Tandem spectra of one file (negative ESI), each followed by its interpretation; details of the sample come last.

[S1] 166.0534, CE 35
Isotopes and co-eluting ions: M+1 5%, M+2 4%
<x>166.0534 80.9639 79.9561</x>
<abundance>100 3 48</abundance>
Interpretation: Likely inorganic or metal-containing ion. A better scan would help confirm this. Estimated probability 0.78. Elutes at 312 s.

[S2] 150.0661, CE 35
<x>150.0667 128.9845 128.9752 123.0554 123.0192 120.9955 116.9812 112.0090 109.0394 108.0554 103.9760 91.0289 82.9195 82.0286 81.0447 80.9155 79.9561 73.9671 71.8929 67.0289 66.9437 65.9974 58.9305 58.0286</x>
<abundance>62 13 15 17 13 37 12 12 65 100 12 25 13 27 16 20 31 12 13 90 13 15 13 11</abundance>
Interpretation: Precursor loses HCN to 123.0554, C2H2O to 108.0554. Elutes at 310 s.

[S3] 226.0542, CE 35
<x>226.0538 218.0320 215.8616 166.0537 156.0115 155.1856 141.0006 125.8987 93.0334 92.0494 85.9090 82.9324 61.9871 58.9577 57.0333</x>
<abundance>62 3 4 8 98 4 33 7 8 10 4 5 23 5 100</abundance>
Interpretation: Tentative composition C10H12NO3S-. The call may need more than this one scan. Elutes at 308 s.

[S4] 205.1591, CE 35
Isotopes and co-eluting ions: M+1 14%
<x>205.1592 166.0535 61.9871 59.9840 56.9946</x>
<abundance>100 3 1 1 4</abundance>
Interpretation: Tentative composition C14H21O-. Elutes at 317 s.

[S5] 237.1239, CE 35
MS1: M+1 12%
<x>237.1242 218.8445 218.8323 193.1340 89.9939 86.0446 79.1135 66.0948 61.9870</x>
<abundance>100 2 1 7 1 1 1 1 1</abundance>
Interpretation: Tentative composition C12H17N2O3-. Elutes at 319 s.

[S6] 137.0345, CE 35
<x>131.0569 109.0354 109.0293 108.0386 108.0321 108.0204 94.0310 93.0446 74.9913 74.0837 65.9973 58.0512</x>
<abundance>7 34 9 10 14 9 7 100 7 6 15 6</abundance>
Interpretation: Precursor loses CO2 to 93.0446. By mass alone: 108.0204 C4H2N3O-. The spectrum may be mixed. Elutes at 315 s.

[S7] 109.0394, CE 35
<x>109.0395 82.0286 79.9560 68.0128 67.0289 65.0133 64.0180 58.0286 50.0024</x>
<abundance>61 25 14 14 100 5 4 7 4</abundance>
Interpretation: Precursor loses HCN to 82.0286, C2H2O to 67.0289. Elutes at 315 s.

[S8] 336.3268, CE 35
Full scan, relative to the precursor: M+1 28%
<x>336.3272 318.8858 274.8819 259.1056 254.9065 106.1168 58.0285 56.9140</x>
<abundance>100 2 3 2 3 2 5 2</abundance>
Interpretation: Tentative composition C22H42NO-. A better scan would help confirm this. Elutes at 313 s.

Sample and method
Instrument: Q Exactive
Time: 48 hours
Latitude and longitude as deposited: 48.15 N, 123.01 W
Material: marine particulate matter on filter
Dose: 90 nM
Treatment: 13C7,15N-labelled homarine
Setting: Puget Sound seawater, 8 m depth, summer
Method: HILIC negative mode DDA
Data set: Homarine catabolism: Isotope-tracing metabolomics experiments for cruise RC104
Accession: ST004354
